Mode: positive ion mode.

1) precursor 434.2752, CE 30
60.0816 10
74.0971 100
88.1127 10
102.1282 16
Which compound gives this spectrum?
Small ions: 102.1282 C6H16N+, 88.1127 C5H14N+, 74.0971 C4H12N+, 60.0816 C3H10N+. Formula candidates: C21H40NO8+ (100% of fragment height). Retention 0.1 min.

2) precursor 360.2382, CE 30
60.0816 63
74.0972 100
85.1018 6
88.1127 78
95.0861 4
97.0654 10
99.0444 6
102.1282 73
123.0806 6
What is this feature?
Tentative composition C18H34NO6+. The call may need more than this one scan. Confidence 0.71. Retention 0.1 min.
Peak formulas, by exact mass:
  60.0816: C3H10N+
  74.0972: C4H12N+
  85.1018: C6H13+
  88.1127: C5H14N+
  95.0861: C7H11+
  97.0654: C6H9O+
  99.0444: C5H7O2+
  102.1282: C6H16N+
  123.0806: C8H11O+
Possible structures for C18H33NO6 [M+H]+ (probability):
  0.21 COC(=O)CCC(=O)OC1CC(C)(C)N(OCC(C)(C)O)C(C)(C)C1
  0.07 CC(C)(O)CON1C(C)(C)CC(OC(=O)CCCC(=O)O)CC1(C)C
  0.72 other

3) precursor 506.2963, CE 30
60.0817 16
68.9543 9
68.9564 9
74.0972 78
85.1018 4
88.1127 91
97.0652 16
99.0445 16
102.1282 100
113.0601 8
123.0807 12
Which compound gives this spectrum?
Formula candidates: C24H44NO10+ (86% of fragment height). Under C24H44NO10+: peaks explained: 123.0807 C8H11O+, 113.0601 C6H9O2+, 99.0445 C5H7O2+, 97.0652 C6H9O+, 85.1018 C6H13+. Retention 0.2 min.

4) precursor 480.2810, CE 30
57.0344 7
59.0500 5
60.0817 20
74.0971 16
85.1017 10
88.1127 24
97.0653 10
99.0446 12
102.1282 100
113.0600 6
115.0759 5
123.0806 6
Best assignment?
Formula candidates: C22H42NO10+ (89% of fragment height). Under C22H42NO10+: fragment formulas: 123.0806 C8H11O+, 115.0759 C6H11O2+, 113.0600 C6H9O2+, 99.0446 C5H7O2+, 97.0653 C6H9O+, 85.1017 C6H13+, 59.0500 C3H7O+, 57.0344 C3H5O+. Retention 0.3 min.

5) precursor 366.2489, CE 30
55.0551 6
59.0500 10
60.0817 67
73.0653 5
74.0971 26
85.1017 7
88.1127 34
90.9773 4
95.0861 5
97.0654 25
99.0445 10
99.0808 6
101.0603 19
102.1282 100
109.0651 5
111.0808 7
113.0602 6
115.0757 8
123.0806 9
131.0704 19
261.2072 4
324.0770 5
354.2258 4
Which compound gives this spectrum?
Tentative composition C17H36NO7+. Confidence 0.79. Retention 0.3 min.
Peak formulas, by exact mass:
  55.0551: C4H7+
  59.0500: C3H7O+
  73.0653: C4H9O+
  85.1017: C6H13+
  95.0861: C7H11+
  97.0654: C6H9O+
  99.0445: C5H7O2+
  99.0808: C6H11O+
  101.0603: C5H9O2+
  109.0651: C7H9O+
  111.0808: C7H11O+
  113.0602: C6H9O2+
  115.0757: C6H11O2+
  123.0806: C8H11O+
  131.0704: C6H11O3+
  261.2072: C14H29O4+

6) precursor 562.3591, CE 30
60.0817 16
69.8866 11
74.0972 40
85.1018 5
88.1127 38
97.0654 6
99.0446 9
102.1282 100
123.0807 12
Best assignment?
Formula candidates: C28H52NO10+ (67% of fragment height). Under C28H52NO10+: fragments: 123.0807 C8H11O+, 99.0446 C5H7O2+, 97.0654 C6H9O+, 85.1018 C6H13+. Retention 0.3 min.

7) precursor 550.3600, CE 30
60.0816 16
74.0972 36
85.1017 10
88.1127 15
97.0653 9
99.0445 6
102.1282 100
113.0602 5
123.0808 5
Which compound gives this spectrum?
Formula candidates: C27H52NO10+ (85% of fragment height). Under C27H52NO10+: main product ions: 123.0808 C8H11O+, 113.0602 C6H9O2+, 99.0445 C5H7O2+, 97.0653 C6H9O+, 85.1017 C6H13+. Retention 0.4 min.

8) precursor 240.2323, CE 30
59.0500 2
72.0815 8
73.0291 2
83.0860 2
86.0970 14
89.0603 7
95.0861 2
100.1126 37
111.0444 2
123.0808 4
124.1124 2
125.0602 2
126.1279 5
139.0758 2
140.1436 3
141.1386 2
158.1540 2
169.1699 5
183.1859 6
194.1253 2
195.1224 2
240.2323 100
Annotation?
Tentative composition C15H30NO+. Confidence 0.78. Retention 0.4 min.
Peak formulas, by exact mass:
  59.0500: C3H7O+
  72.0815: C4H10N+
  83.0860: C6H11+
  86.0970: C5H12N+
  95.0861: C7H11+
  100.1126: C6H14N+
  123.0808: C8H11O+
  124.1124: C8H14N+
  126.1279: C8H16N+
  140.1436: C9H18N+
  158.1540: C9H20NO+ (C6H10 lost)
  240.2323: C15H30NO+ (precursor)

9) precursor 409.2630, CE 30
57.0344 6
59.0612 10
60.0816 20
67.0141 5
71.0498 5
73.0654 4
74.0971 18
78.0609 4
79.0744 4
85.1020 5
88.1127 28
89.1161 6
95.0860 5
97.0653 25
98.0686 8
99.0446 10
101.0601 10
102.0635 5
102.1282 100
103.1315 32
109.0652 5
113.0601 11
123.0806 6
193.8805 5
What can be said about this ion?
Tentative composition C19H38NO8+. What was isolated is the M+1 isotope of that ion. Confidence 0.63. The spectrum may be mixed. Retention 0.5 min.

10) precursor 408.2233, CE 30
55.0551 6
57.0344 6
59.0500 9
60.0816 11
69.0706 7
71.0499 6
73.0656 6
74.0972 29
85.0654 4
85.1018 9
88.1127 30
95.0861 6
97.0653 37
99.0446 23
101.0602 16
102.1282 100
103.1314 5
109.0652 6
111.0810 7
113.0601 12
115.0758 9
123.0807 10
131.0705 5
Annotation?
Tentative composition C18H34NO9+. Confidence 0.78. The spectrum may be mixed. Retention 0.7 min.
Peak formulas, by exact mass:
  55.0551: C4H7+
  57.0344: C3H5O+
  59.0500: C3H7O+
  69.0706: C5H9+
  71.0499: C4H7O+
  73.0656: C4H9O+
  85.0654: C5H9O+
  85.1018: C6H13+
  95.0861: C7H11+
  97.0653: C6H9O+
  99.0446: C5H7O2+
  101.0602: C5H9O2+
  109.0652: C7H9O+
  111.0810: C7H11O+
  113.0601: C6H9O2+
  115.0758: C6H11O2+
  123.0807: C8H11O+
  131.0705: C6H11O3+

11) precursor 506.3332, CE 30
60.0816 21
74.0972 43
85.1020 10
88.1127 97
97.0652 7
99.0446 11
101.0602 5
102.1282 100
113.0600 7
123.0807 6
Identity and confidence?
Formula candidates: C25H48NO9+ (93% of fragment height). Under C25H48NO9+: fragment formulas: 123.0807 C8H11O+, 113.0600 C6H9O2+, 101.0602 C5H9O2+, 99.0446 C5H7O2+, 97.0652 C6H9O+, 85.1020 C6H13+. Retention 0.8 min.

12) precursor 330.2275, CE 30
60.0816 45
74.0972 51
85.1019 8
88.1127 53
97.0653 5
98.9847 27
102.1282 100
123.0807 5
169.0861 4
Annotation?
Formula candidates: C17H32NO5+ (86% of fragment height). The first would be C17H31NO5 as [M+H]+. Under C17H32NO5+: fragment formulas: 169.0861 C9H13O3+, 123.0807 C8H11O+, 102.1282 C6H16N+, 97.0653 C6H9O+, 88.1127 C5H14N+, 85.1019 C6H13+, 74.0972 C4H12N+, 60.0816 C3H10N+. Retention 0.8 min.

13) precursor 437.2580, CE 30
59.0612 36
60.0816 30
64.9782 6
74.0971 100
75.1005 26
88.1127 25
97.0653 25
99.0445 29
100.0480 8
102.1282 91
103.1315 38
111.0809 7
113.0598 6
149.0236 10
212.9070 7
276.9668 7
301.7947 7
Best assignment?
Small ions: 113.0598 C6H9O2+, 111.0809 C7H11O+, 102.1282 C6H16N+, 99.0445 C5H7O2+, 97.0653 C6H9O+, 88.1127 C5H14N+, 74.0971 C4H12N+, 60.0816 C3H10N+, 59.0612 C2H7N2+. Retention 0.8 min.

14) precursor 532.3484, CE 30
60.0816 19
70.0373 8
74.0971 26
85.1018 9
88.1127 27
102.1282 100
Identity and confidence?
Small ions: 102.1282 C6H16N+, 88.1127 C5H14N+, 85.1018 C6H13+, 74.0971 C4H12N+, 60.0816 C3H10N+. Formula candidates: C27H50NO9+ (75% of fragment height). Retention 0.9 min.

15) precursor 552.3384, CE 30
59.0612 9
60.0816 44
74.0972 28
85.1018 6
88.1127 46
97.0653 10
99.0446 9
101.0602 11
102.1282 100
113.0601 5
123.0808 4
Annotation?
Formula candidates: C26H50NO11+ (80% of fragment height). Under C26H50NO11+: assigned ions: 123.0808 C8H11O+, 113.0601 C6H9O2+, 101.0602 C5H9O2+, 99.0446 C5H7O2+, 97.0653 C6H9O+, 85.1018 C6H13+. Retention 1.0 min.

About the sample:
Species: Homo sapiens
Mass spectrometer: Thermo Q Exactive Orbitrap
Material: pancreatic cancer cells
Extract: methanol/MTBE/water lipid extraction (upper MTBE phase)
Strain: MiaPaCa-2
Sample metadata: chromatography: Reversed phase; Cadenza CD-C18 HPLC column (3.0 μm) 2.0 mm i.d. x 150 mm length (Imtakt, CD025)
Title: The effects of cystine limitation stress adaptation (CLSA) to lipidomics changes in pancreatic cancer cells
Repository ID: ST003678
